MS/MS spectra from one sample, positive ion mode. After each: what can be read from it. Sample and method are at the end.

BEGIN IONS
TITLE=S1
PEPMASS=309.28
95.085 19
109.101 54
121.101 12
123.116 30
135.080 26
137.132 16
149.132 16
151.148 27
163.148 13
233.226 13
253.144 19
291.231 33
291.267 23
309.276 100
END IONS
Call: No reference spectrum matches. No confident formula. Small ions: 163.148 C12H19+, 151.148 C11H19+, 149.132 C11H17+, 137.132 C10H17+, 123.116 C9H15+, 121.101 C9H13+, 109.101 C8H13+, 95.085 C7H11+. It comes off at 12.7 min.

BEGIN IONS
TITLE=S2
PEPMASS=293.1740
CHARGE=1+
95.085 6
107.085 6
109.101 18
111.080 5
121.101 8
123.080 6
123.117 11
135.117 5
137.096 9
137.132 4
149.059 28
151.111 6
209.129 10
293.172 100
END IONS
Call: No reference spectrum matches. No confident formula. Small ions: 151.111 C10H15O+, 137.132 C10H17+, 137.096 C9H13O+, 135.117 C10H15+, 123.117 C9H15+, 123.080 C8H11O+, 121.101 C9H13+, 109.101 C8H13+, 107.085 C8H11+, 95.085 C7H11+. It comes off at 12.4 min.

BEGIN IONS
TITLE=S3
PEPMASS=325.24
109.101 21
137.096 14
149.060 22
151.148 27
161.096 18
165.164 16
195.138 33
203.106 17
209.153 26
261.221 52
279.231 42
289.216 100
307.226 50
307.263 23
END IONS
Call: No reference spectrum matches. No confident formula. Small ions: 165.164 C12H21+, 151.148 C11H19+, 109.101 C8H13+. It comes off at 8.9 min.

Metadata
Sample origin: Homo sapiens
Acquired on: LTQ Orbitrap Velos
Study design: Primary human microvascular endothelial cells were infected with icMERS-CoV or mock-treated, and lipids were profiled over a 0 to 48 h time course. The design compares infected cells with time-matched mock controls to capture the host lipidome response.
This injection: time: 24 h; extract: MPLEx chloroform phase (lipids); material: primary human microvascular endothelial cells; method: lipidomics, positive mode, HSS T3 column, LTQ Orbitrap Velos; treatment: mock infection
Project: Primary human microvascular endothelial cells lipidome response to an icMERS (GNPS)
